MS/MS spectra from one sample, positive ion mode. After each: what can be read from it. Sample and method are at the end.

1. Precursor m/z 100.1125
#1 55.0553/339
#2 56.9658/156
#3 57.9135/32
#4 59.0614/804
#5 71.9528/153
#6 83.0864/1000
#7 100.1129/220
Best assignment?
By mass alone: 83.0864 C6H11+, 55.0553 C4H7+. No confident formula. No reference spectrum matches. tR 1541 s.

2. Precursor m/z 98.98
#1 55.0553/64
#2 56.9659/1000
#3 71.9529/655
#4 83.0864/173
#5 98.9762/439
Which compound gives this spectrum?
Likely inorganic or metal-containing ion. tR 1523 s.

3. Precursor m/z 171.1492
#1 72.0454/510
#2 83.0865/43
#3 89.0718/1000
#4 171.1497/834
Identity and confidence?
By mass alone: 89.0718 C3H9N2O+, 72.0454 C3H6NO+. No confident formula. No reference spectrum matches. tR 1555 s.

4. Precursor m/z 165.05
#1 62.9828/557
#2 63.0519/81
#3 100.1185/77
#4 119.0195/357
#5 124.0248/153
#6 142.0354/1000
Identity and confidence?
Likely magnesium adduct ion: MgC6H9N2O2+. A better scan would help confirm this. tR 1503 s.

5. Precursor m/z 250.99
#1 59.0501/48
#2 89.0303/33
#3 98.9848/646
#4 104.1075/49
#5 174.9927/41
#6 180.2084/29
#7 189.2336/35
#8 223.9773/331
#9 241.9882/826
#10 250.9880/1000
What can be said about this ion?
Likely inorganic or metal-containing ion. tR 1502 s.

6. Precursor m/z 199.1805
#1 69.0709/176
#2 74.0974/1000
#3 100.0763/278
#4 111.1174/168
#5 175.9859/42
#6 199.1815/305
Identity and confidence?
By mass alone: 111.1174 C8H15+, 100.0763 C5H10NO+, 74.0974 C4H12N+, 69.0709 C5H9+. No confident formula. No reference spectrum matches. tR 1497 s.

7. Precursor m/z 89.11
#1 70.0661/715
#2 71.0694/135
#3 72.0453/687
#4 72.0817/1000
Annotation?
By mass alone: 72.0817 C4H10N+. No confident formula. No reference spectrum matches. tR 1502 s.

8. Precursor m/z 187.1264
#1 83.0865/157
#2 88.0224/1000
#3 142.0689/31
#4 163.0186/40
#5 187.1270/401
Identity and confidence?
By mass alone: 83.0865 C6H11+. No confident formula. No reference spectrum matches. tR 1569 s.

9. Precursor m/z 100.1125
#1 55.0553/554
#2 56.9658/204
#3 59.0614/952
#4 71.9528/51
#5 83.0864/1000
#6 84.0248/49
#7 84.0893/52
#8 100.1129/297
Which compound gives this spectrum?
By mass alone: 83.0864 C6H11+, 55.0553 C4H7+. No confident formula. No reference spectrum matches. tR 1509 s.

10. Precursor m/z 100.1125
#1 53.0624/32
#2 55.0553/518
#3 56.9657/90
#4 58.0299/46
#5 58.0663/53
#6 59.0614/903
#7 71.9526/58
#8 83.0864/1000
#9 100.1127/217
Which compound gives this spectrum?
By mass alone: 83.0864 C6H11+, 58.0663 C3H8N+, 55.0553 C4H7+. No confident formula. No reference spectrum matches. tR 1488 s.

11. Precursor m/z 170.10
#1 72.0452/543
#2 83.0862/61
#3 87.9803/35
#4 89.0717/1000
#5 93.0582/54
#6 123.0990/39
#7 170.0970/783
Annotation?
By mass alone: 89.0717 C3H9N2O+, 83.0862 C6H11+. No confident formula. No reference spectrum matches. tR 1501 s.

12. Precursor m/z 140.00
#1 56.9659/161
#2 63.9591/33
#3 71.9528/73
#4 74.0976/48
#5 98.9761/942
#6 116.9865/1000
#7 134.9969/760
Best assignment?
Likely inorganic or metal-containing ion. tR 1528 s.

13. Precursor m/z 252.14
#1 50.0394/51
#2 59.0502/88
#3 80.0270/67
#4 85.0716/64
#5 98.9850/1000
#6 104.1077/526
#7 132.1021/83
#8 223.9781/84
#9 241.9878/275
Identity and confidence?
By mass alone: 104.1077 C5H14NO+, 59.0502 C3H7O+. No confident formula. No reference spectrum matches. tR 1562 s.

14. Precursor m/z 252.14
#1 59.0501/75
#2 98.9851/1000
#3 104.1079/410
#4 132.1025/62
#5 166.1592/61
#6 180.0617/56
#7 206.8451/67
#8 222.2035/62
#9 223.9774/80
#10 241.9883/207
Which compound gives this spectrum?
By mass alone: 166.1592 C11H20N+, 104.1079 C5H14NO+, 59.0501 C3H7O+. No confident formula. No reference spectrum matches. tR 1509 s.

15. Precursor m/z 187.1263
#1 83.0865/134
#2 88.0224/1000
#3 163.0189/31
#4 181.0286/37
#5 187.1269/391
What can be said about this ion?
By mass alone: 83.0865 C6H11+. No confident formula. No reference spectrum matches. tR 1505 s.

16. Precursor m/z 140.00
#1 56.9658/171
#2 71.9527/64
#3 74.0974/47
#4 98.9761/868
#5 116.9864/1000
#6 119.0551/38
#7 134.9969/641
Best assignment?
Likely inorganic or metal-containing ion. tR 1560 s.

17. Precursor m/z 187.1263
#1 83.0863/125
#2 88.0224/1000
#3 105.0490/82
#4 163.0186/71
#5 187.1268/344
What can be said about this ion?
By mass alone: 83.0863 C6H11+. No confident formula. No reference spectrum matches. tR 1548 s.

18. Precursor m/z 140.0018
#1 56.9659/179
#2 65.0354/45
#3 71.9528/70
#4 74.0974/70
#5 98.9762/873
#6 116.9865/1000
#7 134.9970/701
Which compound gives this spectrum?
Likely inorganic or metal-containing ion. tR 1539 s.

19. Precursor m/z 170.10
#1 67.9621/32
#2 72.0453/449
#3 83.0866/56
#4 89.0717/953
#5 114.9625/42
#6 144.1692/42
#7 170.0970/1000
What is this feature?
By mass alone: 83.0866 C6H11+. No confident formula. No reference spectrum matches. tR 1532 s.

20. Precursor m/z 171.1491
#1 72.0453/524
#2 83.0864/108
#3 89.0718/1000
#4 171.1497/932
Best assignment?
By mass alone: 89.0718 C3H9N2O+, 83.0864 C6H11+, 72.0453 C3H6NO+. No confident formula. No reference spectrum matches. tR 1502 s.

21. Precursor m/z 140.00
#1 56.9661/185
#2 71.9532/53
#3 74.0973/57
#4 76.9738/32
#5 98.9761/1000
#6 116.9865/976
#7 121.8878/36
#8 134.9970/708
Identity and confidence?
Likely inorganic or metal-containing ion. tR 1581 s.

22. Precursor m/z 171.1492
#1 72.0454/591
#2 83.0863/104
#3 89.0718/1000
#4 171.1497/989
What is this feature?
By mass alone: 89.0718 C3H9N2O+, 83.0863 C6H11+, 72.0454 C3H6NO+. No confident formula. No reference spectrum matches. tR 1577 s.

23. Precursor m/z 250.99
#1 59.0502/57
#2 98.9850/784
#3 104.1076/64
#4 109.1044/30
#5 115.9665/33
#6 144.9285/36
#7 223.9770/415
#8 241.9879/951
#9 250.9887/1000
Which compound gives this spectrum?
Likely inorganic or metal-containing ion. tR 1534 s.

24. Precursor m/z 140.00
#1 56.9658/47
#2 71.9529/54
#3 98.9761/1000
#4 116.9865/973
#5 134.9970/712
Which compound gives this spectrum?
Likely inorganic or metal-containing ion. tR 1507 s.

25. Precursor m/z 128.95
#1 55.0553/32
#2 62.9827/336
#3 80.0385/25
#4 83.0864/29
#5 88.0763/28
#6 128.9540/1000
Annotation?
No confident formula. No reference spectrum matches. tR 1547 s.

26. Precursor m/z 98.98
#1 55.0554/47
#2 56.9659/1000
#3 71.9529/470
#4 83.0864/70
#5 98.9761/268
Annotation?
Likely inorganic or metal-containing ion. tR 1556 s.

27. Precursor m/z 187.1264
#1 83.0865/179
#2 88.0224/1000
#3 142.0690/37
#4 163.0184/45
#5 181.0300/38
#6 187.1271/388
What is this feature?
By mass alone: 83.0865 C6H11+. No confident formula. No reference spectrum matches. tR 1484 s.

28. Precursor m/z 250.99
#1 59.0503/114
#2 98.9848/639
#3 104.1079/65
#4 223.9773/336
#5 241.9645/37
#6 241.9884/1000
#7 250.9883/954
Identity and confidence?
Likely inorganic or metal-containing ion. tR 1576 s.

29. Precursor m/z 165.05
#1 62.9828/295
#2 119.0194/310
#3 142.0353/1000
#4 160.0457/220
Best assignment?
Likely magnesium adduct ion: MgC6H9N2O2+. A better scan would help confirm this. tR 1544 s.

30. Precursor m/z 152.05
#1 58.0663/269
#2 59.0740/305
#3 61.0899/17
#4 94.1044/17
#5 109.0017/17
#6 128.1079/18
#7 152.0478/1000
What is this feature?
By mass alone: 58.0663 C3H8N+. No confident formula. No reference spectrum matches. tR 1577 s.

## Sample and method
Sample origin: Solirubrobacter_sp
Mass spectrometer: Q Exactive
Preparation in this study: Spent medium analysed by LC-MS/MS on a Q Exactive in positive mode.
This injection: treatment: bacterial isolate incubation in plant exudates; strain: URHD0082; material: spent medium; method: Q Exactive, positive mode, LC-MS/MS
Project: Avena isolates exudates uptake
